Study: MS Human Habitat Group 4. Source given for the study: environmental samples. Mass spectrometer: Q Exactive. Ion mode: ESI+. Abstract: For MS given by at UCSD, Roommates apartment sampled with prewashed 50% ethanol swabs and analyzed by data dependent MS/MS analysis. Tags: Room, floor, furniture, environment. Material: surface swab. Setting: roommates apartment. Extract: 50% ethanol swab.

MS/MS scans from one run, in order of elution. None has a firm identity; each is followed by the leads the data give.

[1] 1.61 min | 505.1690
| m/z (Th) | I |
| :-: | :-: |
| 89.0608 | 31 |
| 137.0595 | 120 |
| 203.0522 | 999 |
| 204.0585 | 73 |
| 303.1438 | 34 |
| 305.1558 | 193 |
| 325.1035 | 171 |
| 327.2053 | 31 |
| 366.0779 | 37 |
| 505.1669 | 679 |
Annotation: Tentatively Hovetrichoside A, COc1cc(C(CO)C(OC2OC(CO)C(O)C(O)C2O)c2ccc(O)c(OC)c2)ccc1O or a related isomer (C23H30O11, [M+Na]+). Likely class: Stilbenes.
Structure candidates for C23H30O11 [M+Na]+, most likely first: Hovetrichoside A, COc1cc(C(CO)C(OC2OC(CO)C(O)C(O)C2O)c2ccc(O)c(OC)c2)ccc1O 0.60; something else 0.40

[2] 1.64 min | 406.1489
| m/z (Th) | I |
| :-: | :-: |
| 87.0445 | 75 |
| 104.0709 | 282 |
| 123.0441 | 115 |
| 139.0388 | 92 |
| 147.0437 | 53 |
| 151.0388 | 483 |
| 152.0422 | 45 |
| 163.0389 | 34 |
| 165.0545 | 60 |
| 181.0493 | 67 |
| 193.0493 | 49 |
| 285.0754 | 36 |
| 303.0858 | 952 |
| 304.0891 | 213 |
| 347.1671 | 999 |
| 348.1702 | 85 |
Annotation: Likely formula C20H23NO8 ([M+H]+, ion C20H24NO8+).
Structure candidates for C20H23NO8 [M+H]+, most likely first: O=C(O)CCCNCc1c(O)cc(O)c2c1OC(c1ccc(O)c(O)c1)C(O)C2 (in silico) 0.14; something else 0.86

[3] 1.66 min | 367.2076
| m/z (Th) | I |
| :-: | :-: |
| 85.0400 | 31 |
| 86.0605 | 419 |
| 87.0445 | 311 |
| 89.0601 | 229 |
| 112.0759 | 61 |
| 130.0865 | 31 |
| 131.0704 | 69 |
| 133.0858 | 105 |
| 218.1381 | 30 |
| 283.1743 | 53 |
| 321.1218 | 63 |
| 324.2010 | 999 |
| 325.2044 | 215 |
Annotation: Neutral losses: HNCO to 324.2010. By mass alone: 131.0704 C6H11O3+, 112.0759 C6H10NO+, 89.0601 C4H9O2+, 87.0445 C4H7O2+, 86.0605 C4H8NO+. Often a marker: 89.0601 (polyethylene glycol unit); isomers are possible. Formula candidates: C15H31N2O8+, score 0.22. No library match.

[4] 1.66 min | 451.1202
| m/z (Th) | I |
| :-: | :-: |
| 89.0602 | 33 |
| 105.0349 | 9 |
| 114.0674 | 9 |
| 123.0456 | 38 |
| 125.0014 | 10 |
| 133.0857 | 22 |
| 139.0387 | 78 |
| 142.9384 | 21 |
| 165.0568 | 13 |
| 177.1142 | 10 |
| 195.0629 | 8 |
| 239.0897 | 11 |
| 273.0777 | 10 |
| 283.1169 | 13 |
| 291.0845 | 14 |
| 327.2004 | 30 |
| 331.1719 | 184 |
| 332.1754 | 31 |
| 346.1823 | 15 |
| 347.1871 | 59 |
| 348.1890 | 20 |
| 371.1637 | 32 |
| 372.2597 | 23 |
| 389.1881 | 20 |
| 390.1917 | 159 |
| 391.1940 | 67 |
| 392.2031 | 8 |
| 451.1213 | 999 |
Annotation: Neutral losses: SO3 to 371.1637. By mass alone: 89.0602 C4H9O2+. Often a marker: 89.0602 (polyethylene glycol unit); isomers are possible. Formula: undetermined. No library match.

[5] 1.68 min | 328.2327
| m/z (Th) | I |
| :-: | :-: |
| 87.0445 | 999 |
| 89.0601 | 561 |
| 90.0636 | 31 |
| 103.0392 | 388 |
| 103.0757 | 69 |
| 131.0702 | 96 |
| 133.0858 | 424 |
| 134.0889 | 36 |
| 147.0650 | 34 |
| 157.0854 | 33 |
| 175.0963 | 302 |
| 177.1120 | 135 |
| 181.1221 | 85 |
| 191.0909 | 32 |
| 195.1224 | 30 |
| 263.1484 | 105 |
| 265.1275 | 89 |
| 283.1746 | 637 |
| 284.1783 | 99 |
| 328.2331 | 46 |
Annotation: Neutral losses: C2H7N to 283.1746. Likely formula C14H30O7 ([M+NH4]+, ion C14H34NO7+). Likely class: Organooxygen compounds.
Structure candidates for C14H30O7 [M+NH4]+, most likely first: CCOCCOCCOCCOCCOCCOCCO 0.30; 2-[2-[2-[2-(2,2-diethoxyethoxy)ethoxy]ethoxy]ethoxy]ethanol, CCOC(COCCOCCOCCOCCO)OCC 0.03; something else 0.67

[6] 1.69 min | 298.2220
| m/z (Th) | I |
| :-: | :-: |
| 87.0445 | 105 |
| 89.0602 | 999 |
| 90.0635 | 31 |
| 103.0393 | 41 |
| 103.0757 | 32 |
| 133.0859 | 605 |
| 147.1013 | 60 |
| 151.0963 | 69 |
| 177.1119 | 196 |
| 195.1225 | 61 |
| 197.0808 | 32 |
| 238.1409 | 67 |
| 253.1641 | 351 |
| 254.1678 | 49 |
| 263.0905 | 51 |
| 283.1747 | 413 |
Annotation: Neutral losses: C2H7N to 253.1641. Assigned ions: 253.1641 C11H25O6+, 89.0602 C4H9O2+, 87.0445 C4H7O2+. Likely formula C13H28O6 ([M+NH4]+, ion C13H32NO6+).

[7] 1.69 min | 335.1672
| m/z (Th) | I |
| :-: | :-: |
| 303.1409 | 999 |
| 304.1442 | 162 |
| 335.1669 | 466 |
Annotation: Neutral losses: CH4O to 303.1409. Ion formula probably C13H28NaO8+. This ion alone may not settle the call.

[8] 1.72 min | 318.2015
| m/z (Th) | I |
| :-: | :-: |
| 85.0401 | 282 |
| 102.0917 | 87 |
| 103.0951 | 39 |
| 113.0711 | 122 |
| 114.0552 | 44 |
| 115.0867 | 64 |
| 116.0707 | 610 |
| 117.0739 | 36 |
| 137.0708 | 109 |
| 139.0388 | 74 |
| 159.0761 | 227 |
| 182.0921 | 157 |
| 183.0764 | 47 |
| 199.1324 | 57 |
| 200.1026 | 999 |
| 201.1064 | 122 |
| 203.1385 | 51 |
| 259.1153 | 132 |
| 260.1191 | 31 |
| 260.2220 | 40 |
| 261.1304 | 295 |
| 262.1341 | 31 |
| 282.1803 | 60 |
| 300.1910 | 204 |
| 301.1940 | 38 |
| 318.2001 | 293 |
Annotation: Neutral losses: H2O to 300.1910. Assigned ions: 200.1026 C8H14N3O3+, 116.0707 C5H10NO2+, 85.0401 C3H5N2O+. Ion formula probably C14H28N3O5+.

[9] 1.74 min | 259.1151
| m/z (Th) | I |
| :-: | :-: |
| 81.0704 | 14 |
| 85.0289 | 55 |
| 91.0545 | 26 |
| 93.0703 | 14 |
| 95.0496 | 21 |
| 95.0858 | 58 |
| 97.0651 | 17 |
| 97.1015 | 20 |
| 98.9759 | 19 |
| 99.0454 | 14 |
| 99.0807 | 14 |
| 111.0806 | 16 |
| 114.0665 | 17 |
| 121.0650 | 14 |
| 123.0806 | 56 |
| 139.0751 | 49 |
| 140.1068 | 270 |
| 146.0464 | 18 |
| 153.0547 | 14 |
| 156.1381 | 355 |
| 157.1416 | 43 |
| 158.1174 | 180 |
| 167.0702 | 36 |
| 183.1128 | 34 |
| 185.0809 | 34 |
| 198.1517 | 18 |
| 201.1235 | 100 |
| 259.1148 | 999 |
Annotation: By mass alone: 123.0806 C8H11O+, 97.1015 C7H13+, 95.0858 C7H11+, 95.0496 C6H7O+, 91.0545 C7H7+. Formula: undetermined. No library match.

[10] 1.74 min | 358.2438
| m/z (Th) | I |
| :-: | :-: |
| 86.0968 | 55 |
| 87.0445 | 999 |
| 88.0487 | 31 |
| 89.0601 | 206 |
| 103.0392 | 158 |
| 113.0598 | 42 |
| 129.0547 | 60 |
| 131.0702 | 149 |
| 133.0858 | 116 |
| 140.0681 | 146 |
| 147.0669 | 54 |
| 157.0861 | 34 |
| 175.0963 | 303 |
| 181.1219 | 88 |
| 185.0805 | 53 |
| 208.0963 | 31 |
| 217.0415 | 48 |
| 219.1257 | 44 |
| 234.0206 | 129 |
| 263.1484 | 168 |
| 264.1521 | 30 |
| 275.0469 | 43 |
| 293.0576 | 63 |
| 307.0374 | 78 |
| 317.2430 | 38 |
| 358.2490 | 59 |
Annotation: Ion formula probably C15H36NO8+. This ion alone may not settle the call.

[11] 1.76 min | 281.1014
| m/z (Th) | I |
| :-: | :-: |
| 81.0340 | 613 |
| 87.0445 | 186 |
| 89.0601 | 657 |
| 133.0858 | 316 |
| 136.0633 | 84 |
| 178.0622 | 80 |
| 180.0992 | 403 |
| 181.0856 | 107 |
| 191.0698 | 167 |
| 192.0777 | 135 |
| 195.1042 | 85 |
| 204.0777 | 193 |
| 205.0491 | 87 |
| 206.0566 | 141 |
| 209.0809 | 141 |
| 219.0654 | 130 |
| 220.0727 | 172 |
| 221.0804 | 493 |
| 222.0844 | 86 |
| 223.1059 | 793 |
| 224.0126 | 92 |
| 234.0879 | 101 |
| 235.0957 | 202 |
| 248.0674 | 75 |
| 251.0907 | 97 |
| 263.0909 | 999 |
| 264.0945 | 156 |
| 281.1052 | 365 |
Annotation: Neutral losses: H2O to 263.0909, CH2O2 to 235.0957, C2H4O2 to 221.0804. Likely formula C14H16O6 ([M+H]+, ion C14H17O6+).

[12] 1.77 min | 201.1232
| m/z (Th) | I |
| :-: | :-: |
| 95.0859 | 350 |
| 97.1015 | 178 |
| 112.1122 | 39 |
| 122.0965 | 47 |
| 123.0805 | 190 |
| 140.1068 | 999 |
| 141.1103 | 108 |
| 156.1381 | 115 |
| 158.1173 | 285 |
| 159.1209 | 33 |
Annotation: Neutral losses: HNCO to 158.1173. Ion formula probably C9H17N2O3+. The call may need more than this one scan.

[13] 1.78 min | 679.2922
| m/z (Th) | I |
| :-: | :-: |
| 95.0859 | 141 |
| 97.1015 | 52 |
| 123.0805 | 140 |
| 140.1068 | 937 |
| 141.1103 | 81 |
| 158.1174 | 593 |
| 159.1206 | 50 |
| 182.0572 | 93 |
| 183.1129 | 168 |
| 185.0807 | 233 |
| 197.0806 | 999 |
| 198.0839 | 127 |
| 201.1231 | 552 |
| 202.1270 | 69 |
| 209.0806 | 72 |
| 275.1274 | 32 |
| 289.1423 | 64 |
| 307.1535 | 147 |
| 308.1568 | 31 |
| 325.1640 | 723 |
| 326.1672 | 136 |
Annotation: Formula candidates: C29H47N2O16+, score 0.52. Assuming C29H47N2O16+: peaks explained: 325.1640 C17H25O6+, 197.0806 C10H13O4+, 158.1174 C8H16NO2+, 140.1068 C8H14NO+. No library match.

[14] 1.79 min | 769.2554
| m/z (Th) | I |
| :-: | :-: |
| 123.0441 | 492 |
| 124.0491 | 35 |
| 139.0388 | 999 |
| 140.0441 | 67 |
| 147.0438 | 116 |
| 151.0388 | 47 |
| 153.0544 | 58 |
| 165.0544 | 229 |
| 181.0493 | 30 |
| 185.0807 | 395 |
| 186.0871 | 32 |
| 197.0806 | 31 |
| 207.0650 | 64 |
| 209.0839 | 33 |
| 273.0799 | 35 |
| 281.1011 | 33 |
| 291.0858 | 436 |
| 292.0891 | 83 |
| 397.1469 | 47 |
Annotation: Fragment formulas: 291.0858 C15H15O6+, 139.0388 C7H7O3+, 123.0441 C7H7O2+. Ion formula probably C35H45O19+.

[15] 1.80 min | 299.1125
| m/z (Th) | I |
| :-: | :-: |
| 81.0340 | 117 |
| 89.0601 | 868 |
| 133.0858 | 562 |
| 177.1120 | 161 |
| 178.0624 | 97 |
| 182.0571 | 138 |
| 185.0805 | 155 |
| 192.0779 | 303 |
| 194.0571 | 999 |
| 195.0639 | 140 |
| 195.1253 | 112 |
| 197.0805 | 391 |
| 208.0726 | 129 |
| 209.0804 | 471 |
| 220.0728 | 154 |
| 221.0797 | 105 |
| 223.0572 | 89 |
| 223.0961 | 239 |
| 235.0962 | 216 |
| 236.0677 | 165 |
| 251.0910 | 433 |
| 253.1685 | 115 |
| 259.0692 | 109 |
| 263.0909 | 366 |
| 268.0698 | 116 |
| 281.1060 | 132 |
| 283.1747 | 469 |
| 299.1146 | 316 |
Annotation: Neutral losses: 2 H2O to 263.0909, CH2O2 + H2O to 235.0962. Likely formula C14H18O7 ([M+H]+, ion C14H19O7+).

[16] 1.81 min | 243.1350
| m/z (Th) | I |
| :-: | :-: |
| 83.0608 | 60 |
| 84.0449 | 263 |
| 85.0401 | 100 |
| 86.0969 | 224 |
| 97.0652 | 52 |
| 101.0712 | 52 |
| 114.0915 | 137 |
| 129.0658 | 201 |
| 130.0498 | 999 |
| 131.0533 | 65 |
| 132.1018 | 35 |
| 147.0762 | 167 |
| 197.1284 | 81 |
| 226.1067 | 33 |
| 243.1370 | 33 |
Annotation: Likely formula C11H18N2O4 ([M+H]+, ion C11H19N2O4+). Likely class: Carboxylic acids and derivatives.

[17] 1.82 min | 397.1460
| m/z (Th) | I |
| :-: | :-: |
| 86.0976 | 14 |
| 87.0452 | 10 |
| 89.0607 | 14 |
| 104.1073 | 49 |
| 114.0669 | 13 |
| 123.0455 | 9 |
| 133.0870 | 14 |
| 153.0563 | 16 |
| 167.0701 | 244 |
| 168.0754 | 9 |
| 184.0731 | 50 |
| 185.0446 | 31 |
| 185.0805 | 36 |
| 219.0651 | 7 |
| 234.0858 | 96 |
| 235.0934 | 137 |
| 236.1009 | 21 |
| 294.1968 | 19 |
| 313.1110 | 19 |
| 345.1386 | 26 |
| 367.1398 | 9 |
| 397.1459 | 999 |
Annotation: Neutral losses: C6H10O5 to 235.0934. Likely formula C17H26O9 ([M+Na]+, ion C17H26NaO9+).
Structure candidates for C17H26O9 [M+Na]+, most likely first: Dihydrosyringin, COc1cc(CCCO)cc(OC)c1OC1OC(CO)C(O)C(O)C1O 0.25; something else 0.75

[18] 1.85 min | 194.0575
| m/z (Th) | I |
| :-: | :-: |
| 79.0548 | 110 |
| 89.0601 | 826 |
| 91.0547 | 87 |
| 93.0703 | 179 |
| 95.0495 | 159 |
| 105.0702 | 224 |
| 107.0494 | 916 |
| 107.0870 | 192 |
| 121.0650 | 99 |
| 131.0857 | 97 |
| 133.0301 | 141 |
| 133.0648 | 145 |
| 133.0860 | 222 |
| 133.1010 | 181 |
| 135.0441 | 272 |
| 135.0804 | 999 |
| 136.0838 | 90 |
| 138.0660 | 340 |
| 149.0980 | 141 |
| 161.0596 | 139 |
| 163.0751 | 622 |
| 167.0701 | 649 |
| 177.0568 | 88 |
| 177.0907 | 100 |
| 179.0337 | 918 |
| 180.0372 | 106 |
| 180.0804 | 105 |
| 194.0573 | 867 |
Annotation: By mass alone: 138.0660 C6H8N3O+, 121.0650 C8H9O+, 95.0495 C6H7O+, 91.0547 C7H7+, 89.0601 C4H9O2+, 79.0548 C6H7+. Often a marker: 89.0601 (polyethylene glycol unit); isomers are possible. Formula: undetermined. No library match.

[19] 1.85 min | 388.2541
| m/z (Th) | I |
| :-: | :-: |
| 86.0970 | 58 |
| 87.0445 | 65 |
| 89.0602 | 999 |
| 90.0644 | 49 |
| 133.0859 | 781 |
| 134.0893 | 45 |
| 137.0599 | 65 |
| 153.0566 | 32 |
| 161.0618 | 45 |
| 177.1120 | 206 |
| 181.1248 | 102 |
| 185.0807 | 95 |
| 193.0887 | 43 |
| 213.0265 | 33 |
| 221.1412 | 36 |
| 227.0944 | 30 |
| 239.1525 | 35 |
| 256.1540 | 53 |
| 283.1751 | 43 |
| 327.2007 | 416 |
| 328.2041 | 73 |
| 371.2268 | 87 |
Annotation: [M+NH4]+ of C16H34O9, probably Octaethylene glycol, OCCOCCOCCOCCOCCOCCOCCOCCO. Likely class: Organooxygen compounds.
Structure candidates for C16H34O9 [M+NH4]+, most likely first: Octaethylene glycol, OCCOCCOCCOCCOCCOCCOCCOCCO 0.86; something else 0.14
